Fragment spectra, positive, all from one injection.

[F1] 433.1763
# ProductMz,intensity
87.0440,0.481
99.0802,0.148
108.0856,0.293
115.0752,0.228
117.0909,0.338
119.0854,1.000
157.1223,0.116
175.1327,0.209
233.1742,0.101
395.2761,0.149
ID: Fragments with one fitting formula: 157.1223 C9H17O2+, 119.0854 C9H11+, 117.0909 C6H13O2+, 115.0752 C6H11O2+, 87.0440 C4H7O2+. Retention 5.4 min.

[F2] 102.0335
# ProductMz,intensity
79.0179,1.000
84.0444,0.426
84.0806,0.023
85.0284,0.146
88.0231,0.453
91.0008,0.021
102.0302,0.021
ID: No annotation. Retention 5.4 min.

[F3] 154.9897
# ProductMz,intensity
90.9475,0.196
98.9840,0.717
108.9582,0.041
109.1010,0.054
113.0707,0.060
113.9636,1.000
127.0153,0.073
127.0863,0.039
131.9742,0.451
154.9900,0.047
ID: Reads as inorganic or metal-containing ion. (p = 0.80). Retention 5.5 min.

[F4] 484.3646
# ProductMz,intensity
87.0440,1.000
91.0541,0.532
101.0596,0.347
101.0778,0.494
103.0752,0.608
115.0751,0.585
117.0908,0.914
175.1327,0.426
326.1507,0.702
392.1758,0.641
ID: Fragments with one fitting formula: 101.0596 C5H9O2+, 91.0541 C7H7+, 87.0440 C4H7O2+. Retention 5.5 min.

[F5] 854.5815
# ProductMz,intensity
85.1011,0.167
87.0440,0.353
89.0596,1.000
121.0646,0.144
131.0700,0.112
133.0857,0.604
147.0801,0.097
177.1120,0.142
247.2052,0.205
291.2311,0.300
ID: Tentatively CCCCCCCCCc1ccc(OCCOCCOCCOCCOCCOCCOCCOCCOCCOCCOCCOCCOCCOCCO)cc1 or a related isomer (C43H80O15, [M+NH4]+). Likely class: Phenol ethers. (p = 0.52). Retention 5.5 min.
Peaks:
- 291.2311 = C19H31O2+
- 247.2052 = C17H27O+
- 177.1120 = C8H17O4+
- 147.0801 = C10H11O+
- 133.0857 = C6H13O3+
- 131.0700 = C6H11O3+
- 121.0646 = C8H9O+
- 89.0596 = C4H9O2+
- 87.0440 = C4H7O2+
- 85.1011 = C6H13+
Possible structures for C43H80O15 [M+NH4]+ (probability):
- CCCCCCCCCc1ccc(OCCOCCOCCOCCOCCOCCOCCOCCOCCOCCOCCOCCOCCOCCO)cc1 (0.33)
- CCC(C)CCC(CC)c1ccc(OCCOCCOCCOCCOCCOCCOCCOCCOCCOCCOCCOCCOCCOCCO)cc1 (0.06)
- CCCCCCC(C)(C)c1ccc(OCCOCCOCCOCCOCCOCCOCCOCCOCCOCCOCCOCCOCCOCCO)cc1 (0.04)
- not listed (0.57)

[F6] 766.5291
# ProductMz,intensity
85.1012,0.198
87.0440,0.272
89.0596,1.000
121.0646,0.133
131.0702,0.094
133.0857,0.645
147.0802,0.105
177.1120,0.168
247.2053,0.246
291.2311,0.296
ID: Tentatively CCCCCCCCCc1ccc(OCCOCCOCCOCCOCCOCCOCCOCCOCCOCCOCCOCCO)cc1 or a related isomer (C39H72O13, [M+NH4]+). (p = 0.52). Retention 5.5 min.
Peaks:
- 291.2311 = C19H31O2+
- 247.2053 = C17H27O+
- 177.1120 = C8H17O4+
- 147.0802 = C10H11O+
- 133.0857 = C6H13O3+
- 131.0702 = C6H11O3+
- 121.0646 = C8H9O+
- 89.0596 = C4H9O2+
- 87.0440 = C4H7O2+
- 85.1012 = C6H13+
Possible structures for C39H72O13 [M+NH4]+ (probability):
- CCCCCCCCCc1ccc(OCCOCCOCCOCCOCCOCCOCCOCCOCCOCCOCCOCCO)cc1 (0.33)
- CCCCCCC(C)(C)c1ccc(OCCOCCOCCOCCOCCOCCOCCOCCOCCOCCOCCOCCO)cc1 (0.04)
- not listed (0.63)

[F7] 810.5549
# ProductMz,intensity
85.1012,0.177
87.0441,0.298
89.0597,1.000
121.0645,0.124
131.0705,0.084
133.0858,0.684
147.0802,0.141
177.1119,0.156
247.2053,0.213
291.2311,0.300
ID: Tentatively CCCCCCCCCc1ccc(OCCOCCOCCOCCOCCOCCOCCOCCOCCOCCOCCOCCOCCO)cc1 or a related isomer (C41H76O14, [M+NH4]+). Likely class: Phenol ethers. (p = 0.52). Retention 5.5 min.
Peaks:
- 291.2311 = C19H31O2+
- 247.2053 = C17H27O+
- 177.1119 = C8H17O4+
- 147.0802 = C10H11O+
- 133.0858 = C6H13O3+
- 131.0705 = C6H11O3+
- 121.0645 = C8H9O+
- 89.0597 = C4H9O2+
- 87.0441 = C4H7O2+
- 85.1012 = C6H13+
Possible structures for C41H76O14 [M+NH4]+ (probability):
- CCCCCCCCCc1ccc(OCCOCCOCCOCCOCCOCCOCCOCCOCCOCCOCCOCCOCCO)cc1 (0.23)
- CCCCCCC(C)(C)c1ccc(OCCOCCOCCOCCOCCOCCOCCOCCOCCOCCOCCOCCOCCO)cc1 (0.05)
- CCC(C)CCC(CC)c1ccc(OCCOCCOCCOCCOCCOCCOCCOCCOCCOCCOCCOCCOCCO)cc1 (0.05)
- CCCCCC(C)(CC)c1ccc(OCCOCCOCCOCCOCCOCCOCCOCCOCCOCCOCCOCCOCCO)cc1 (0.03)
- not listed (0.64)

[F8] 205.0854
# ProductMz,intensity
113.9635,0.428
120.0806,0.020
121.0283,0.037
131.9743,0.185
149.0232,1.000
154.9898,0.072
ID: [M+H-H2O]+ of C12H14O4, probably Monobutyl phthalate, CCCCOC(=O)c1ccccc1C(=O)O. (p = 0.74). Retention 5.5 min.
Peaks:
- 149.0232 = C8H5O3+ (piece *C(=O)c1ccccc1C(=O)O)
Possible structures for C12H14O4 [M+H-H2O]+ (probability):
- Monobutyl phthalate, CCCCOC(=O)c1ccccc1C(=O)O (0.74)
- not listed (0.26)

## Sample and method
Organism or sample type: Homo sapiens
Mass spectrometer: Q Exactive
Study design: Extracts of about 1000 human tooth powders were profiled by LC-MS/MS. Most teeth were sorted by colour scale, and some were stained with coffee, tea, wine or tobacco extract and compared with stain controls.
Clinical group: no disease reported
Extract: methanol-water (1:1)
Material: tooth powder
Method: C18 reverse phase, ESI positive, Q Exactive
Study: phase2 1000 teeth
MassIVE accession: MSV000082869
